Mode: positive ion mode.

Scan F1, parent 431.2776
dominant: 431.2773 [C24H40NaO5+ precursor]
minor: 355.2630 / 356.2677
trace: 133.1041 / 147.1169 [C11H15+] / 199.1503 [C15H19+] / 393.2164 / 411.2196 / 412.2219 / 429.2344
Assignment: [M+Na]+ of C24H40O5; a weak lead is cholic acid, CC(CCC(=O)O)C1CCC2C3C(O)CC4CC(O)CCC4(C)C3CC(O)C12C or something close to it. Likely class: Steroids and steroid derivatives. This ion alone may not settle the call. Confidence 0.68. Observed at 314 s.

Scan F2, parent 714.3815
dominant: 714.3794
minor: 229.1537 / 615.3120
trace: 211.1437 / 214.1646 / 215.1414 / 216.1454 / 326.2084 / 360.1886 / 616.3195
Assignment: No confident match or formula. Observed at 221 s.

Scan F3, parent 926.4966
dominant: 682.3863 / 926.4969 [C45H68N9O12+ precursor]
minor: 197.1274 / 215.1422 [C15H19O+] / 341.1769 / 373.1693 / 550.2915 / 554.3301 / 683.3959 / 827.4335 [C40H59N8O11+ (loss of C5H9NO)]
Assignment: C45H68N9O12+; most likely C45H67N9O12 as [M+H]+. No structure assigned. A better scan would help confirm this. Confidence 0.74. Observed at 219 s.

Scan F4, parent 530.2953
dominant: 229.1546 [C11H21N2O3+]
major: 155.0824 [C7H11N2O2+] / 284.1259
minor: 127.0868 [C6H11N2O+] / 132.1002 / 186.1236 [C8H16N3O2+] / 230.1562 / 256.1332 [C16H18NO2+] / 369.2163 / 397.2111
Assignment: [M+H]+ of C27H39N5O6; a weak lead is CCC(C)C(NC(=O)C1CCCN1C(=O)C(Cc1ccccc1)NC(=O)C1CCCN1C(=O)CN)C(=O)O or something close to it. Likely class: Polypeptides. Confidence 0.51. Observed at 225 s.
Possible structures for C27H39N5O6 [M+H]+ (probability): CCC(C)C(NC(=O)C1CCCN1C(=O)C(Cc1ccccc1)NC(=O)C1CCCN1C(=O)CN)C(=O)O 29%; CC(C)CC(NC(=O)C1CCCN1C(=O)C(Cc1ccccc1)NC(=O)C1CCCN1C(=O)CN)C(=O)O 17%; other 54%

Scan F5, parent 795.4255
dominant: 230.1130
major: 229.1517 / 467.2481
minor: 215.1396 [C10H19N2O3+] / 231.1161 / 244.1291 / 354.1650 / 439.2607 / 440.2614 / 468.2552
Assignment: C36H59N8O12+; most likely C36H58N8O12 as [M+H]+. No structure assigned. Confidence 0.73. Observed at 221 s.
Possible structures for C36H58N8O12 [M+H]+ (probability): CCC(C)C(NC(=O)C(CCC(=O)O)NC(=O)C(CC(C)C)NC(=O)C1CCC(=O)N1)C(=O)NC(C(=O)N1CCCC1C(=O)NC(CC(N)=O)C(=O)O)C(C)C (in silico) 8%; CCC(C)C(NC(=O)C1CCC(=O)N1)C(=O)NC(CCC(=O)O)C(=O)NC(C(=O)NC(C(=O)N1CCCC1C(=O)NC(CC(N)=O)C(=O)O)C(C)C)C(C)CC (in silico) 3%; other 89%

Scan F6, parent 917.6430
dominant: 283.2627 [C18H35O2+]
minor: 133.0846 / 177.1147 / 284.2685 / 327.2914 [C20H39O3+]
trace: 131.0727 / 175.0973 / 221.1358 / 239.2419 / 285.2661
Assignment: Ion formula probably C50H94O12P+. This ion alone may not settle the call. Confidence 0.70. Observed at 497 s.

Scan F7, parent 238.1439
dominant: 136.1115 [C9H14N+] / 148.0748 [C9H10NO+ (loss of C4H10O2)] / 178.1222 [C11H16NO+ (loss of C2H4O2)]
major: 91.0553 [C7H7+] / 121.0907
minor: 106.0630 / 109.0665 [C7H9O+] / 119.0860 [C9H11+] / 135.1031 [C6H15O3+] / 162.0908 [C10H12NO+ (loss of C3H8O2)]
Assignment: C13H20NO3+; most likely C13H19NO3 as [M+H]+. No structure assigned. A better scan would help confirm this. Confidence 0.88. Observed at 298 s.

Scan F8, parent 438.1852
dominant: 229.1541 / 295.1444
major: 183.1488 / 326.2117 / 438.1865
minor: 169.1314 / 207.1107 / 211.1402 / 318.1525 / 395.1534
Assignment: Unassigned. Observed at 220 s.

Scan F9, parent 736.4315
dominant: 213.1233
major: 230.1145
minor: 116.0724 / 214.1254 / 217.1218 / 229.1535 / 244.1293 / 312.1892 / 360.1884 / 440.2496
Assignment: Fragments with one fitting formula: 116.0724 C5H10NO2+. Observed at 234 s.

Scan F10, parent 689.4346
dominant: 229.1556 [C11H21N2O3+]
major: 211.1435 / 223.1542 / 230.1574 / 251.1497
minor: 213.1279 [C15H17O+] / 215.1395 [C10H19N2O3+] / 326.2095 / 439.2924 / 689.4342 [C34H57N8O7+ precursor]
Assignment: [M+H]+ of C34H56N8O7; a weak lead is CC(C)CC(N)C(=O)NC(Cc1cnc[nH]1)C(=O)NC(CC(C)C)C(=O)N1CCCC1C(=O)NC(CC(C)C)C(=O)N1CCCC1C(=O)O or something close to it. Confidence 0.51. Observed at 223 s.

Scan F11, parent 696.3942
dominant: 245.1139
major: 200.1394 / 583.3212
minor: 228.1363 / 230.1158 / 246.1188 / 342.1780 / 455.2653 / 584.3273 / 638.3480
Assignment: No annotation. Observed at 259 s.

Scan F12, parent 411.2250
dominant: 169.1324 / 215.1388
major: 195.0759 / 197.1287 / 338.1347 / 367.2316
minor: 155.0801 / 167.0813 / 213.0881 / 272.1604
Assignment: Unassigned. Observed at 221 s.

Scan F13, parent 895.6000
dominant: 895.5956 [C44H88NaO16+ precursor]
trace: 283.2624 [C18H35O2+] / 284.2670
Assignment: [M+Na]+ of C44H88O16; a weak lead is CCCCCCCCCCCCCCCC(=O)OCCOCCOCCOCCOCCOCCOCCOCCOCCOCCOCCOCCOCCOCCO or something close to it. A better scan would help confirm this. Confidence 0.62. Observed at 499 s.
Possible structures for C44H88O16 [M+Na]+ (probability): CCCCCCCCCCCCCCCC(=O)OCCOCCOCCOCCOCCOCCOCCOCCOCCOCCOCCOCCOCCOCCO 62%; other 38%

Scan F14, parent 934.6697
dominant: 283.2623 [C18H35O2+]
major: 284.2647
minor: 133.0857 [C6H13O3+] / 177.1126 [C8H17O4+] / 327.2900 [C20H39O3+] / 917.6351 [C46H93O17+ (loss of NH3)]
trace: 221.1377 / 285.2673 / 397.2441 / 415.3374
Assignment: [M+NH4]+ of C46H92O17; probably CCCCCCCCCCCCCCCC(=O)OCCOCCOCCOCCOCCOCCOCCOCCOCCOCCOCCOCCOCCOCCOCCO or a near isomer. Confidence 0.72. Observed at 498 s.
Possible structures for C46H92O17 [M+NH4]+ (probability): CCCCCCCCCCCCCCCC(=O)OCCOCCOCCOCCOCCOCCOCCOCCOCCOCCOCCOCCOCCOCCOCCO 72%; other 28%

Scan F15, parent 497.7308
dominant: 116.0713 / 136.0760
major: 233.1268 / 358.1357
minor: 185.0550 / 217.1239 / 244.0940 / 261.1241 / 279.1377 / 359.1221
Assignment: Fragments with one fitting formula: 116.0713 C5H10NO2+. Observed at 225 s.

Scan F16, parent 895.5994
dominant: 895.5955 [C44H88NaO16+ precursor]
trace: 283.2624 [C18H35O2+] / 284.2666
Assignment: [M+Na]+ of C44H88O16; a weak lead is CCCCCCCCCCCCCCCC(=O)OCCOCCOCCOCCOCCOCCOCCOCCOCCOCCOCCOCCOCCOCCO or something close to it. A better scan would help confirm this. Confidence 0.62. Observed at 500 s.
Possible structures for C44H88O16 [M+Na]+ (probability): CCCCCCCCCCCCCCCC(=O)OCCOCCOCCOCCOCCOCCOCCOCCOCCOCCOCCOCCOCCOCCO 62%; other 38%

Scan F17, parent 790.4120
dominant: 383.2291
major: 229.1559 [C11H21N2O3+] / 384.2275 / 790.4128 [C41H56N7O9+ precursor]
minor: 213.1239 [C10H17N2O3+] / 230.1160 / 233.1279 [C13H17N2O2+] / 245.1165 / 261.1230 [C14H17N2O3+] / 286.1721 [C8H24N5O6+]
Assignment: [M+H]+ of C41H55N7O9; probably CCC(C)C(NC(=O)C1CCCN1C(=O)CNC(=O)C1CCCN1C(=O)C(Cc1ccccc1)NC(=O)C1CCCN1C(=O)C(N)Cc1ccc(O)cc1)C(=O)O or a near isomer. Confidence 0.71. Observed at 232 s.
Possible structures for C41H55N7O9 [M+H]+ (probability): CCC(C)C(NC(=O)C1CCCN1C(=O)CNC(=O)C1CCCN1C(=O)C(Cc1ccccc1)NC(=O)C1CCCN1C(=O)C(N)Cc1ccc(O)cc1)C(=O)O 71%; other 29%

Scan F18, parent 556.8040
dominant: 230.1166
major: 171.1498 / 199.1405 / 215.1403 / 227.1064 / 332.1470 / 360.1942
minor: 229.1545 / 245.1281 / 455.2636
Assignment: No confident match or formula. Observed at 226 s.

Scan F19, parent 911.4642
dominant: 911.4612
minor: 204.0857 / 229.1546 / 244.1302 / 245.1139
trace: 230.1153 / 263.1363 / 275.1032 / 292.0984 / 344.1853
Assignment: [M+Na]+ of C46H64N8O10; a weak lead is CCC(C)C(NC(=O)C1CCCN1C(=O)CNC(=O)C1CCCN1C(=O)C(Cc1ccccc1)NC(=O)C1CCCN1C(=O)C(Cc1ccc(O)cc1)NC(=O)C(N)C(C)C)C(=O)O or something close to it. Likely class: Carboxylic acids and derivatives. This ion alone may not settle the call. Confidence 0.50. Observed at 243 s.

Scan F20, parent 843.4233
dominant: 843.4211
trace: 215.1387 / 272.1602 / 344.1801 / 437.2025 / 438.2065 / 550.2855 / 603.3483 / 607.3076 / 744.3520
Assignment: C38H60N8NaO12+; most likely C38H60N8O12 as [M+Na]+. No structure assigned. This ion alone may not settle the call. Confidence 0.86. Observed at 219 s.

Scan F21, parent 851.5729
dominant: 851.5703 [C42H84NaO15+ precursor]
trace: 283.2608 [C18H35O2+] / 284.2679
Assignment: [M+Na]+ of C42H84O15; a weak lead is CCCCCCCCCCCCCCCC(=O)OCCOCCOCCOCCOCCOCCOCCOCCOCCOCCOCCOCCOCCO or something close to it. This ion alone may not settle the call. Confidence 0.69. Observed at 501 s.

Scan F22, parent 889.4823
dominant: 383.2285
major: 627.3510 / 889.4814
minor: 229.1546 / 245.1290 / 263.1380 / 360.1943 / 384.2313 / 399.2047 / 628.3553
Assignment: [M+H]+ of C46H64N8O10; a weak lead is CCC(C)C(NC(=O)C1CCCN1C(=O)CNC(=O)C1CCCN1C(=O)C(Cc1ccccc1)NC(=O)C1CCCN1C(=O)C(Cc1ccc(O)cc1)NC(=O)C(N)C(C)C)C(=O)O or something close to it. Likely class: Carboxylic acids and derivatives. Confidence 0.51. Observed at 239 s.
Possible structures for C46H64N8O10 [M+H]+ (probability): CCC(C)C(NC(=O)C1CCCN1C(=O)CNC(=O)C1CCCN1C(=O)C(Cc1ccccc1)NC(=O)C1CCCN1C(=O)C(Cc1ccc(O)cc1)NC(=O)C(N)C(C)C)C(=O)O 38%; other 62%

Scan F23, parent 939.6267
dominant: 939.6229 [C50H93NaO12P+ precursor]
trace: 133.0846 / 283.2638 [C18H35O2+] / 284.2664 / 285.2685 / 935.6550
Assignment: C50H93NaO12P+; most likely C50H93O12P as [M+Na]+. No structure assigned. This ion alone may not settle the call. Confidence 0.75. Observed at 498 s.

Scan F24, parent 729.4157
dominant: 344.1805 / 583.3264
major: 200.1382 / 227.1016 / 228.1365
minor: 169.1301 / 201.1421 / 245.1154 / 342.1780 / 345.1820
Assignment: Unknown. Observed at 266 s.

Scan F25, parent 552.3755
dominant: 183.1499 [C10H19N2O+] / 211.1429 [C11H19N2O2+] / 229.1552 [C11H21N2O3+]
major: 230.1597
minor: 136.0780 / 184.1572 / 212.1449 / 244.1263 / 306.2126 [C12H28N5O4+] / 439.2840
Assignment: Ion formula probably C28H50N5O6+. Confidence 0.59. Observed at 238 s.
Possible structures for C28H49N5O6 [M+H]+ (probability): CCC(C)C(N)C(=O)N1CCCC1C(=O)NC(C(=O)N1CCCC1C(=O)NC(C(=O)O)C(C)CC)C(C)CC (in silico) 13%; other 87%

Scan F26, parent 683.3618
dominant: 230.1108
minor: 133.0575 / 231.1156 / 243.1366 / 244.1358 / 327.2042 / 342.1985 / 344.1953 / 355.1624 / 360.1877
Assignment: No confident match or formula. Observed at 259 s.

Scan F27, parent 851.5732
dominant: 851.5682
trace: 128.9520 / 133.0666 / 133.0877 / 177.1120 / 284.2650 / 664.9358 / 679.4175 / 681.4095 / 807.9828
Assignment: Ion formula probably C42H84NaO15+. This ion alone may not settle the call. Observed at 500 s.

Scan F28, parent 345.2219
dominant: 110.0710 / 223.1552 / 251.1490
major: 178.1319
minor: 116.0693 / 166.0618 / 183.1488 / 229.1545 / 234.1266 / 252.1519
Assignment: Probably not a sample metabolite as such: magnesium adduct ion, MgC13H34N2O5Na+. Confidence 0.51. Observed at 220 s.

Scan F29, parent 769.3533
dominant: 769.3510 [C39H50N6NaO9+ precursor]
minor: 183.1503 [C10H19N2O+] / 211.1481 / 213.1286 / 229.1537 / 230.1129 / 312.1908 / 344.1828 / 365.2207 / 527.2755
Assignment: C39H50N6NaO9+; most likely C39H50N6O9 as [M+Na]+. No structure assigned. This ion alone may not settle the call. Confidence 0.81. Observed at 254 s.

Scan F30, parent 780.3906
dominant: 780.3857 [C37H55N7NaO10+ precursor]
minor: 215.1356 [C8H20N2NaO3+] / 230.1167 / 244.1275 / 329.1912 / 341.1868 / 437.2008 / 515.2698 / 681.3228 / 682.3254
Assignment: C37H55N7NaO10+; most likely C37H55N7O10 as [M+Na]+. No structure assigned. This ion alone may not settle the call. Confidence 0.80. Observed at 219 s.

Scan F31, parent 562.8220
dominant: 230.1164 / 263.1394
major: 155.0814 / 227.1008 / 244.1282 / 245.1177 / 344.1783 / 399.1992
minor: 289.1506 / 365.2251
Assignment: Unassigned. Observed at 238 s.

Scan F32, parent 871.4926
dominant: 344.1802
major: 588.3026
minor: 244.1262 [C5H18N5O6+] / 245.1285 / 345.1837 / 528.3237 / 529.3239 / 589.3060 / 659.3270 [C33H47N4O10+] / 871.4829 [C43H67N8O11+ precursor]
Assignment: C43H67N8O11+; most likely C43H66N8O11 as [M+H]+. No structure assigned. A better scan would help confirm this. Confidence 0.70. Observed at 236 s.

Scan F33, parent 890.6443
dominant: 283.2637 [C18H35O2+]
minor: 133.0861 [C6H13O3+] / 177.1118 [C8H17O4+] / 284.2655 / 890.6357 [C44H92NO16+ precursor]
trace: 89.0598 / 221.1407 / 327.2903 [C20H39O3+] / 415.3441 [C24H47O5+] / 873.6146
Assignment: [M+NH4]+ of C44H88O16; probably CCCCCCCCCCCCCCCC(=O)OCCOCCOCCOCCOCCOCCOCCOCCOCCOCCOCCOCCOCCOCCO or a near isomer. Confidence 0.72. Observed at 500 s.
Possible structures for C44H88O16 [M+NH4]+ (probability): CCCCCCCCCCCCCCCC(=O)OCCOCCOCCOCCOCCOCCOCCOCCOCCOCCOCCOCCOCCOCCO 72%; other 28%

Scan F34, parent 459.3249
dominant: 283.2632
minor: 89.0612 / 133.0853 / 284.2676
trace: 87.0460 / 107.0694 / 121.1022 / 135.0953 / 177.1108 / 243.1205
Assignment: Fragments with one fitting formula: 89.0612 C4H9O2+. Formula candidates: C24H47N2O4S+ (score 0.27, explains 92%). Observed at 497 s.

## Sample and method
Mass spectrometer: maXis
Sample metadata: treatment: Cholic acid; time: 0 h; setting: bioreactor
Dataset: Bile Acid Bioreactor Samples
